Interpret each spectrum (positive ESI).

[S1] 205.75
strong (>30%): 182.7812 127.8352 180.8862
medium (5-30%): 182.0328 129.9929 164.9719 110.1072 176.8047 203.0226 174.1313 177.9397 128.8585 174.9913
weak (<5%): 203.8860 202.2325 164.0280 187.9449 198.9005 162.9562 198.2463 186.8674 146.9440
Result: Reads as inorganic or metal-containing ion. It comes off at 1.5 min.

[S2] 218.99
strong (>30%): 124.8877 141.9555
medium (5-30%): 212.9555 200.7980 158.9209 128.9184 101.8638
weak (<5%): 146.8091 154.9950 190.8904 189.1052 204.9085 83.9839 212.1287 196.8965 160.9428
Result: Reads as inorganic or metal-containing ion. It comes off at 1.5 min.

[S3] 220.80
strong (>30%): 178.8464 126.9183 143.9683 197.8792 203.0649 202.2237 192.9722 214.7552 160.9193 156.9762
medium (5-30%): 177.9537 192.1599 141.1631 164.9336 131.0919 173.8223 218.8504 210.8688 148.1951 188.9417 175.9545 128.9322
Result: Reads as inorganic or metal-containing ion. It comes off at 1.6 min.

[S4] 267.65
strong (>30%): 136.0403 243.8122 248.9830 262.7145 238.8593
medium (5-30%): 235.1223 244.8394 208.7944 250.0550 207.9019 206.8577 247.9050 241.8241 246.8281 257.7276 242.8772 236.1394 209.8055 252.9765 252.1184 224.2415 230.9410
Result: Reads as inorganic or metal-containing ion. It comes off at 1.6 min.

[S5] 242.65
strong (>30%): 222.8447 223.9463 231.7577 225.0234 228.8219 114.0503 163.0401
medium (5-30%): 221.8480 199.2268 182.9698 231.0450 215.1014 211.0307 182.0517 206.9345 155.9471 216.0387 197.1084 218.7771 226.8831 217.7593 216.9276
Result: Reads as inorganic or metal-containing ion. It comes off at 1.7 min.

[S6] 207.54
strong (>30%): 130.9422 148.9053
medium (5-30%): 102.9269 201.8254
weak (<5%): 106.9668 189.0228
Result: Reads as inorganic or metal-containing ion. It comes off at 2.0 min.

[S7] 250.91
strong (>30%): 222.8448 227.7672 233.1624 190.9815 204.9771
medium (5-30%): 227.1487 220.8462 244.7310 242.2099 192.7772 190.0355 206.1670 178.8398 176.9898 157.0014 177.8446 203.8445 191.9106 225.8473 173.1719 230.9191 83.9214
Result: Reads as inorganic or metal-containing ion. It comes off at 2.2 min.

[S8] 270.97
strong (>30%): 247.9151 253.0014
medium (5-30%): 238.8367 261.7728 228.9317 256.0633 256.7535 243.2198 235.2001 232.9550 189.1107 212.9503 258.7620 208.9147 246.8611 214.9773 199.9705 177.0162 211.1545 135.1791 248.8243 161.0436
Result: Reads as inorganic or metal-containing ion. It comes off at 2.3 min.

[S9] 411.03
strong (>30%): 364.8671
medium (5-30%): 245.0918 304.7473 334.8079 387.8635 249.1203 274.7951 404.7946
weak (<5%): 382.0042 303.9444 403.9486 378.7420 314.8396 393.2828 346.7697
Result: Reads as inorganic or metal-containing ion. It comes off at 2.6 min.

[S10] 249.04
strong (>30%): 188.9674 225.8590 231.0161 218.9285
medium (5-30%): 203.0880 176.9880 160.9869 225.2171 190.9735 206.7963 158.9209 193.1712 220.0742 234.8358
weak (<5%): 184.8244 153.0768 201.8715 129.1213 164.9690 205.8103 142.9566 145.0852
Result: Reads as inorganic or metal-containing ion. It comes off at 2.6 min.

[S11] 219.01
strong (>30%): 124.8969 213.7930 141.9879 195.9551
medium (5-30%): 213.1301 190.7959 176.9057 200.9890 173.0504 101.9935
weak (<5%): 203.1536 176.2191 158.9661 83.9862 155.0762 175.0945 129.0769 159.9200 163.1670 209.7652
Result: Reads as inorganic or metal-containing ion. It comes off at 2.7 min.

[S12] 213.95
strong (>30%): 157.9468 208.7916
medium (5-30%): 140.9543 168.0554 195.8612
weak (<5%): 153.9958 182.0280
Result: Reads as inorganic or metal-containing ion. It comes off at 2.9 min.

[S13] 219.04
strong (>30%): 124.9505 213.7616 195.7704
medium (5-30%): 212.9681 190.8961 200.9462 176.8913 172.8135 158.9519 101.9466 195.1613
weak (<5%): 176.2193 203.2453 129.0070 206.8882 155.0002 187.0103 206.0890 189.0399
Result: Reads as inorganic or metal-containing ion. It comes off at 3.2 min.

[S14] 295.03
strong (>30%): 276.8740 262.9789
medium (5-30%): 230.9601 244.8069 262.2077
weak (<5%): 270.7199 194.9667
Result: Reads as inorganic or metal-containing ion. It comes off at 15.5 min.

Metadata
Species: Hyalidium penicilliforme
MS platform: LTQ Advantage Max spectrometer
Sample metadata: method: LTQ Advantage Max
Project: Cyanobacteria, Hyalidium penicilliforme
Accession: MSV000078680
